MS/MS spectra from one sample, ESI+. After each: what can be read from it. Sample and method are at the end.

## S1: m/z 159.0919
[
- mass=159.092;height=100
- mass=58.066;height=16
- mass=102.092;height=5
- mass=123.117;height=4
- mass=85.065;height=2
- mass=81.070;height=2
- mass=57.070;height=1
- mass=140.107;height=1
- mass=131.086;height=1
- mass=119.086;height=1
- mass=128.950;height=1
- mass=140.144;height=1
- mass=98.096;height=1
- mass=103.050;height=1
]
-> Tentative composition C10H11N2+. Observed at 489 s.

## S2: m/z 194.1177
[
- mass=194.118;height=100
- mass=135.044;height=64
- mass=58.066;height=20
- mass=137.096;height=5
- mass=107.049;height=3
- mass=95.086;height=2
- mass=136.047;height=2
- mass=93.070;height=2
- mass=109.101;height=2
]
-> Tentatively (4-carboxyphenyl)methyl-trimethylazanium, C[N+](C)(C)Cc1ccc(C(=O)O)cc1 (C11H16NO2, [M]+). Observed at 472 s.
Candidates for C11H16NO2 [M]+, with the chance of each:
  (4-carboxyphenyl)methyl-trimethylazanium, C[N+](C)(C)Cc1ccc(C(=O)O)cc1: 55%
  (3-carboxyphenyl)methyl-trimethylazanium, C[N+](C)(C)Cc1cccc(C(=O)O)c1: 6%
  none of these: 39%
Peak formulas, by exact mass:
  58.066 C3H8N+ (loss of C8H8O2)
  107.049 C7H7O+ (loss of C4H9NO)
  135.044 C8H7O2+ (loss of C3H9N)
  137.096 C9H13O+ (loss of C2H3NO)
  194.118 C11H16NO2+ (precursor)

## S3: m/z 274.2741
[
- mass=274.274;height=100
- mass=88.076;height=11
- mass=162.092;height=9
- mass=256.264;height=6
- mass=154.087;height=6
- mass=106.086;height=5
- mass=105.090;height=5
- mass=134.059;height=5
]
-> Tentatively Lauryldiethanolamine, CCCCCCCCCCCCN(CCO)CCO or a related isomer (C16H35NO2, [M+H]+). Observed at 485 s.

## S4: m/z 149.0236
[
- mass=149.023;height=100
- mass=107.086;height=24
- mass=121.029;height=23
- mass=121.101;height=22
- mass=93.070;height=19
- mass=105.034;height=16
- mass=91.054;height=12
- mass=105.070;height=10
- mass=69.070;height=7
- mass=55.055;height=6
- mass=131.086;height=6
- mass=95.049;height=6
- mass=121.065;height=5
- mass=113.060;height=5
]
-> Composition C8H5O3+; not identified further. This scan alone may not settle the call. Observed at 505 s.

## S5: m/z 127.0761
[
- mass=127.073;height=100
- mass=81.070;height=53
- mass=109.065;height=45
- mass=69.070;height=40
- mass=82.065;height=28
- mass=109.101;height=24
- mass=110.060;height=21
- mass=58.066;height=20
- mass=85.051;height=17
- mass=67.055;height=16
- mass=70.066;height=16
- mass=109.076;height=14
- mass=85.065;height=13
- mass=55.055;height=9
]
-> Neutral losses: H2O to 109.065, C2H2O to 85.065, CH2O2 to 81.070, C2H4O2 to 67.055. Fragments with one fitting formula: 109.065 C7H9O+, 85.065 C5H9O+, 82.065 C5H8N+, 81.070 C6H9+, 70.066 C4H8N+, 69.070 C5H9+, 67.055 C5H7+. Possible markers: 70.066 (proline immonium). Observed at 525 s.

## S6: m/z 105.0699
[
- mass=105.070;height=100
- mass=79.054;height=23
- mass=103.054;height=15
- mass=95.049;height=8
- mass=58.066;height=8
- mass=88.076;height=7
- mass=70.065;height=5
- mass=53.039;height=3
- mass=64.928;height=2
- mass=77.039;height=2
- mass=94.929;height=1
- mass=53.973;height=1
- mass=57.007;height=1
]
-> Fragments with one fitting formula: 103.054 C8H7+, 79.054 C6H7+, 77.039 C6H5+. Observed at 471 s.

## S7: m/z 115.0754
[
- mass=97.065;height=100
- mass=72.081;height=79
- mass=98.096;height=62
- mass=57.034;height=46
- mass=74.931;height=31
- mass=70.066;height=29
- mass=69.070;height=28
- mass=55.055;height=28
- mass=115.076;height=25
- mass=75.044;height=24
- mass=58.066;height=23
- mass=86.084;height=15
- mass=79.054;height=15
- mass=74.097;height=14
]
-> Neutral losses: H2O to 97.065, 2 H2O to 79.054, CH2O2 to 69.070, C2H4O2 to 55.055. Fragments with one fitting formula: 97.065 C6H9O+, 75.044 C3H7O2+, 70.066 C4H8N+, 69.070 C5H9+. Possible markers: 70.066 (proline immonium). Observed at 472 s.

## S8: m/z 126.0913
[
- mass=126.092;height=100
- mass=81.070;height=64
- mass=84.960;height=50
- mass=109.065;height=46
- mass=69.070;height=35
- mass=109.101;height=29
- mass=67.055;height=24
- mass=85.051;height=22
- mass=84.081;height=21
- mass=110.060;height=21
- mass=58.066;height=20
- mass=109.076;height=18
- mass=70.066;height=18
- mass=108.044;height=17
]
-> Ion C7H12NO+, likely [M+H]+ of C7H11NO; structure open. Observed at 525 s.
Peak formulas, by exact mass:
  58.066 C3H8N+ (loss of C4H4O)
  67.055 C5H7+ (loss of C2H5NO)
  69.070 C5H9+ (loss of C2H3NO)
  70.066 C4H8N+ (loss of C3H4O)
  81.070 C6H9+ (loss of CH3NO)
  84.081 C5H10N+ (loss of C2H2O)
  109.065 C7H9O+ (loss of NH3)
  110.060 C6H8NO+ (loss of CH4)
  126.092 C7H12NO+ (precursor)

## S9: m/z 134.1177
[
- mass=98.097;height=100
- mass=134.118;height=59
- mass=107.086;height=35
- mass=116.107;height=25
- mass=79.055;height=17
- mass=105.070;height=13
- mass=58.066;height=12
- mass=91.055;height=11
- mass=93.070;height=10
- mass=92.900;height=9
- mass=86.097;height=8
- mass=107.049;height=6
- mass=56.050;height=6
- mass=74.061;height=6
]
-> [M+H]+ of C6H15NO2, probably Diisopropanolamine, CC(O)CNCC(C)O. Likely class: Organooxygen compounds. Observed at 510 s.
Candidates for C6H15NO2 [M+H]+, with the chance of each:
  Diisopropanolamine, CC(O)CNCC(C)O: 80%
  2-(propylamino)propane-1,1-diol, CCCNC(C)C(O)O: 4%
  none of these: 16%
Peak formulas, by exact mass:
  56.050 C3H6N+ (loss of C3H10O2)
  58.066 C3H8N+ (loss of C3H8O2)
  74.061 C3H8NO+ (loss of C3H8O)
  86.097 C5H12N+ (loss of CH4O2)
  98.097 C6H12N+ (loss of 2 H2O)
  116.107 C6H14NO+ (loss of H2O)
  134.118 C6H16NO2+ (precursor)

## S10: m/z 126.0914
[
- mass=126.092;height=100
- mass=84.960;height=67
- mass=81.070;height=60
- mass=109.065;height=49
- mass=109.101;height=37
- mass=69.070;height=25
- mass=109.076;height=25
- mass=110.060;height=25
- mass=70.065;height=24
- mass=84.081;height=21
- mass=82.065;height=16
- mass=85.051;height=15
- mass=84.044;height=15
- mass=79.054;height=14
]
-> Ion C7H12NO+, likely [M+H]+ of C7H11NO; structure open. Observed at 494 s.
Peak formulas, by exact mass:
  69.070 C5H9+ (loss of C2H3NO)
  70.065 C4H8N+ (loss of C3H4O)
  79.054 C6H7+ (loss of CH5NO)
  81.070 C6H9+ (loss of CH3NO)
  82.065 C5H8N+ (loss of C2H4O)
  84.044 C4H6NO+ (loss of C3H6)
  84.081 C5H10N+ (loss of C2H2O)
  109.065 C7H9O+ (loss of NH3)
  110.060 C6H8NO+ (loss of CH4)
  126.092 C7H12NO+ (precursor)

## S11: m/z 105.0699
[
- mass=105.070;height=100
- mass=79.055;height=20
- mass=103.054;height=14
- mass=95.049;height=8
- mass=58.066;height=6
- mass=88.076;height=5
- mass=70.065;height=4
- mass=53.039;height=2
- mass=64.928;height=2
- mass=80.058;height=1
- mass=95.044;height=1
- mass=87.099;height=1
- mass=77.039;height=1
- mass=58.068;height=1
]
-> Fragments with one fitting formula: 103.054 C8H7+, 79.055 C6H7+. Observed at 501 s.

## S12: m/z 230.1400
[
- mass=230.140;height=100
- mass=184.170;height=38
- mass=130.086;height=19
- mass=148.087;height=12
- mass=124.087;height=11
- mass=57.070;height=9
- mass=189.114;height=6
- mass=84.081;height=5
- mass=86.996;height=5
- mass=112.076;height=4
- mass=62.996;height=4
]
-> Composition C12H16N5+; not identified further. This scan alone may not settle the call. Observed at 482 s.

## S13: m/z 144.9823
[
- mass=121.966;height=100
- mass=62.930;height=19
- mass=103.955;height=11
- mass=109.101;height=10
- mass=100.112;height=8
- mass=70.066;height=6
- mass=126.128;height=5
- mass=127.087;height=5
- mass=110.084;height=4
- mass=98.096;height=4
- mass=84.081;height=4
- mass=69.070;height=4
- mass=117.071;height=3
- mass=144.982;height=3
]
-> Reads as inorganic or metal-containing ion. Observed at 513 s.

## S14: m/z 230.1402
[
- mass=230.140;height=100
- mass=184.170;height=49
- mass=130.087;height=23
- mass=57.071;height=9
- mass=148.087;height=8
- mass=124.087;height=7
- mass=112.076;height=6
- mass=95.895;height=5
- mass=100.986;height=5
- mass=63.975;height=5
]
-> Tentative composition C12H16N5+. This scan alone may not settle the call. Observed at 512 s.

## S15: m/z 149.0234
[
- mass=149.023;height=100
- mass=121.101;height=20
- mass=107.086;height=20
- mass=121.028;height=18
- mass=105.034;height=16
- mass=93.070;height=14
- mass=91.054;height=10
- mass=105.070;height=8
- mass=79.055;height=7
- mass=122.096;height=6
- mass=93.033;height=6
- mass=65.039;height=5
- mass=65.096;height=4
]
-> Composition C8H5O3+; not identified further. Observed at 474 s.

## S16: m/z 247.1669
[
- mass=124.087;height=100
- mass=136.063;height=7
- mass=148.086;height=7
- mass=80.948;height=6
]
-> Tentative composition C12H19N6+. This ion alone may not settle the call. Observed at 493 s.
Peak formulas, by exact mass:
  124.087 C6H10N3+ (loss of C6H9N3)
  136.063 C5H6N5+ (loss of C7H13N)
  148.086 C8H10N3+ (loss of C4H9N3)

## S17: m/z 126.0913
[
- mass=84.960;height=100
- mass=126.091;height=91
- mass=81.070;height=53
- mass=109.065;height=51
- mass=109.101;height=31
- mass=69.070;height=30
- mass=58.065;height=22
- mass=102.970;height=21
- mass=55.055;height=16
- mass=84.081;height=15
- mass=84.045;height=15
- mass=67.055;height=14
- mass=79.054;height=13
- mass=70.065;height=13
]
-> Ion C7H12NO+, likely [M+H]+ of C7H11NO; structure open. Observed at 460 s.
Peak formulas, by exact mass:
  55.055 C4H7+ (loss of C3H5NO)
  58.065 C3H8N+ (loss of C4H4O)
  67.055 C5H7+ (loss of C2H5NO)
  69.070 C5H9+ (loss of C2H3NO)
  70.065 C4H8N+ (loss of C3H4O)
  79.054 C6H7+ (loss of CH5NO)
  81.070 C6H9+ (loss of CH3NO)
  84.045 C4H6NO+ (loss of C3H6)
  84.081 C5H10N+ (loss of C2H2O)
  109.065 C7H9O+ (loss of NH3)
  126.091 C7H12NO+ (precursor)

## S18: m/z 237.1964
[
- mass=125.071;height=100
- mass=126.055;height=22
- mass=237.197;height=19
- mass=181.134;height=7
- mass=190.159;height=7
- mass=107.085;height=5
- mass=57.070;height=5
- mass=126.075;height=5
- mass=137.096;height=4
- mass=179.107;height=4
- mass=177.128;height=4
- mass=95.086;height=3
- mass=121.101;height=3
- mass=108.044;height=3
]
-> Ion C14H25N2O+, likely [M+H]+ of C14H24N2O; structure open. Observed at 478 s.
Peak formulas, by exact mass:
  57.070 C4H9+ (loss of C10H16N2O)
  107.085 C8H11+ (loss of C6H14N2O)
  125.071 C6H9N2O+ (loss of C8H16)
  137.096 C9H13O+ (loss of C5H12N2)
  181.134 C10H17N2O+ (loss of C4H8)
  190.159 C13H20N+ (loss of CH5NO)
  237.197 C14H25N2O+ (precursor)

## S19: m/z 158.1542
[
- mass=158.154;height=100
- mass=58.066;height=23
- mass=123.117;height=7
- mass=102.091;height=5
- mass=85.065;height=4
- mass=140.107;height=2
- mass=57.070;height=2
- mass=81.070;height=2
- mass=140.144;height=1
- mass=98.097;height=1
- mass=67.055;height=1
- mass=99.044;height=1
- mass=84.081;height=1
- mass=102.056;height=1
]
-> [M+H]+ of C9H19NO, probably 2,2,6,6-Tetramethyl-4-piperidinol, CC1(C)CC(O)CC(C)(C)N1. Observed at 489 s.
Candidates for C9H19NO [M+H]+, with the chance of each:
  2,2,6,6-Tetramethyl-4-piperidinol, CC1(C)CC(O)CC(C)(C)N1: 76%
  none of these: 24%
Peak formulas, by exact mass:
  57.070 C4H9+ (loss of C5H11NO)
  58.066 C3H8N+ (loss of C6H12O)
  67.055 C5H7+ (loss of C4H13NO)
  81.070 C6H9+ (loss of C3H11NO)
  85.065 C5H9O+ (loss of C4H11N)
  98.097 C6H12N+ (loss of C3H8O)
  102.091 C5H12NO+ (loss of C4H8)
  123.117 C9H15+ (loss of H2O + NH3)
  140.144 C9H18N+ (loss of H2O)
  158.154 C9H20NO+ (precursor)

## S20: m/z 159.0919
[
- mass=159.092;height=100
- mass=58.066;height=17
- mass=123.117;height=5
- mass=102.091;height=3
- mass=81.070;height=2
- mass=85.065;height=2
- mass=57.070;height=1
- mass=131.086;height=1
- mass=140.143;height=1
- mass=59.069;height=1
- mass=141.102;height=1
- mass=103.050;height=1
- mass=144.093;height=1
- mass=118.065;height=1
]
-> Tentative composition C10H11N2+. Observed at 519 s.

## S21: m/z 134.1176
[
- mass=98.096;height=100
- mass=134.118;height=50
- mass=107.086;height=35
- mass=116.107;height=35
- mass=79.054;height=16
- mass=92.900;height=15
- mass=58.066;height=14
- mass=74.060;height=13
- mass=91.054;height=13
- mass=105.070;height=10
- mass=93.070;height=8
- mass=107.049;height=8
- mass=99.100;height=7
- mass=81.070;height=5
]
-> [M+H]+ of C6H15NO2, probably Diisopropanolamine, CC(O)CNCC(C)O. Likely class: Organooxygen compounds. Observed at 480 s.
Candidates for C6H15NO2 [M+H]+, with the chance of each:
  Diisopropanolamine, CC(O)CNCC(C)O: 80%
  2-(propylamino)propane-1,1-diol, CCCNC(C)C(O)O: 4%
  none of these: 16%
Peak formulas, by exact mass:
  58.066 C3H8N+ (loss of C3H8O2)
  74.060 C3H8NO+ (loss of C3H8O)
  81.070 C6H9+ (loss of 2 H2O + NH3)
  98.096 C6H12N+ (loss of 2 H2O)
  116.107 C6H14NO+ (loss of H2O)
  134.118 C6H16NO2+ (precursor)

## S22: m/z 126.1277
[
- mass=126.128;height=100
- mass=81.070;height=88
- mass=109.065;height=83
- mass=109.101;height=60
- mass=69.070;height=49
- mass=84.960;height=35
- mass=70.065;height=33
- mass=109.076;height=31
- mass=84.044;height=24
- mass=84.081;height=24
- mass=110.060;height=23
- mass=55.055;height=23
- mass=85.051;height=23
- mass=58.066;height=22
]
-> Composition C8H16N+; not identified further. Observed at 524 s.

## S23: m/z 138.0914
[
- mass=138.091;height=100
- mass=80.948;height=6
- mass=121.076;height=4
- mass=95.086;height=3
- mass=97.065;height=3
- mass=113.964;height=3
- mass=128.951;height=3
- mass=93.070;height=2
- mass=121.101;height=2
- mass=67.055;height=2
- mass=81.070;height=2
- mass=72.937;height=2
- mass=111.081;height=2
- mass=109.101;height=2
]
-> Composition C8H12NO+; not identified further. Observed at 484 s.

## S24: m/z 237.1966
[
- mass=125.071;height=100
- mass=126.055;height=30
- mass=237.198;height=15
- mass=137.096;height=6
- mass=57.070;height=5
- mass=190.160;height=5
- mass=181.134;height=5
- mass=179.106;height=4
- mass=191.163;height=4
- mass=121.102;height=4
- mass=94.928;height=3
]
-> Ion C14H25N2O+, likely [M+H]+ of C14H24N2O; structure open. Observed at 509 s.
Peak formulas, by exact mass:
  57.070 C4H9+ (loss of C10H16N2O)
  125.071 C6H9N2O+ (loss of C8H16)
  137.096 C9H13O+ (loss of C5H12N2)
  181.134 C10H17N2O+ (loss of C4H8)
  190.160 C13H20N+ (loss of CH5NO)
  237.198 C14H25N2O+ (precursor)

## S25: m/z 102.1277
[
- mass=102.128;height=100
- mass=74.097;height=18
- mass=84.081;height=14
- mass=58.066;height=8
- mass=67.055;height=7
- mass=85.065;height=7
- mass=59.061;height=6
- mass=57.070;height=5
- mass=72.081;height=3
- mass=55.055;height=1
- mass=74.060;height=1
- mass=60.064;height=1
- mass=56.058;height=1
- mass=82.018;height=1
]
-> Tentatively Triethylamine, CCN(CC)CC (C6H15N, [M+H]+). Likely class: Organonitrogen compounds. This scan alone may not settle the call. Observed at 485 s.
Candidates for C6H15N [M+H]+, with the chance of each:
  Triethylamine, CCN(CC)CC: 55%
  N,N-dimethylbutylamine, CCCCN(C)C: 3%
  hexylamine, CCCCCCN: 3%
  none of these: 39%
Peak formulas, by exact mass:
  55.055 C4H7+ (loss of C2H9N)
  57.070 C4H9+ (loss of C2H7N)
  58.066 C3H8N+ (loss of C3H8)
  72.081 C4H10N+ (loss of C2H6)
  74.097 C4H12N+ (loss of C2H4)
  102.128 C6H16N+ (precursor)

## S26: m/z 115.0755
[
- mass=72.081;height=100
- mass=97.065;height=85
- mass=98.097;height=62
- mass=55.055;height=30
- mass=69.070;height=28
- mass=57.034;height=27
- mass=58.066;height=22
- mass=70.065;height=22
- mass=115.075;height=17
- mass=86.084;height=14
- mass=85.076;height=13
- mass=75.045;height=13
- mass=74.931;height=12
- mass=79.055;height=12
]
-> Neutral losses: H2O to 97.065, 2 H2O to 79.055, CH2O2 to 69.070, C2H4O2 to 55.055. Fragments with one fitting formula: 97.065 C6H9O+, 85.076 C4H9N2+, 75.045 C3H7O2+, 70.065 C4H8N+, 69.070 C5H9+. Possible markers: 70.065 (proline immonium). Observed at 502 s.

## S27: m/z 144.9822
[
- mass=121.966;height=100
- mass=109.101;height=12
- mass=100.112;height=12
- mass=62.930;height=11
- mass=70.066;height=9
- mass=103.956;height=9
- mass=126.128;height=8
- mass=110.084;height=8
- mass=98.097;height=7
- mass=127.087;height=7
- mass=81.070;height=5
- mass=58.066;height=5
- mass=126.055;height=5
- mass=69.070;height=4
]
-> Reads as inorganic or metal-containing ion. Observed at 483 s.

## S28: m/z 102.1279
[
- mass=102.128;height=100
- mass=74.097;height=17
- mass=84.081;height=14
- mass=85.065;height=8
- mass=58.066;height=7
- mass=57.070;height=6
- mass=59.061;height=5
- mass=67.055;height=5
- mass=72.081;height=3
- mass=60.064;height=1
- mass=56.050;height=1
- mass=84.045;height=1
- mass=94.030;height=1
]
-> Tentatively Triethylamine, CCN(CC)CC (C6H15N, [M+H]+). Likely class: Organonitrogen compounds. This scan alone may not settle the call. Observed at 515 s.
Candidates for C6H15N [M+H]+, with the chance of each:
  Triethylamine, CCN(CC)CC: 55%
  N,N-dimethylbutylamine, CCCCN(C)C: 3%
  hexylamine, CCCCCCN: 3%
  none of these: 39%
Peak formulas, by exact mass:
  57.070 C4H9+ (loss of C2H7N)
  58.066 C3H8N+ (loss of C3H8)
  72.081 C4H10N+ (loss of C2H6)
  74.097 C4H12N+ (loss of C2H4)
  102.128 C6H16N+ (precursor)

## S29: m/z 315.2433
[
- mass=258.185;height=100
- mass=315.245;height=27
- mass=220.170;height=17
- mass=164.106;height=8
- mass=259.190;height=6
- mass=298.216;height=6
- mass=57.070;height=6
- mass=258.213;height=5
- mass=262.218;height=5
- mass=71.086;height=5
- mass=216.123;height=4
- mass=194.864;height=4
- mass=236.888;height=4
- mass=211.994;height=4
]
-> Tentative composition C20H31N2O+. Observed at 465 s.
Peak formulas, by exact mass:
  57.070 C4H9+
  71.086 C5H11+
  164.106 C10H14NO+ (loss of C10H17N)
  220.170 C14H22NO+ (loss of C6H9N)
  258.185 C17H24NO+ (loss of C3H7N)
  298.216 C20H28NO+ (loss of NH3)
  315.245 C20H31N2O+ (precursor)

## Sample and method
Organism: Pseudomonas psychrophila
Instrument: Q Exactive
Preparation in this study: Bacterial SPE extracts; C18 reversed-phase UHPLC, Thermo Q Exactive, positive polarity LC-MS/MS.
Treatment: 3 mM iron added
Dose: 3 mM
Method: C18 RP, positive, Q Exactive
Title: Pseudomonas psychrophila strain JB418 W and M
Keywords: bacteria, cheese culture
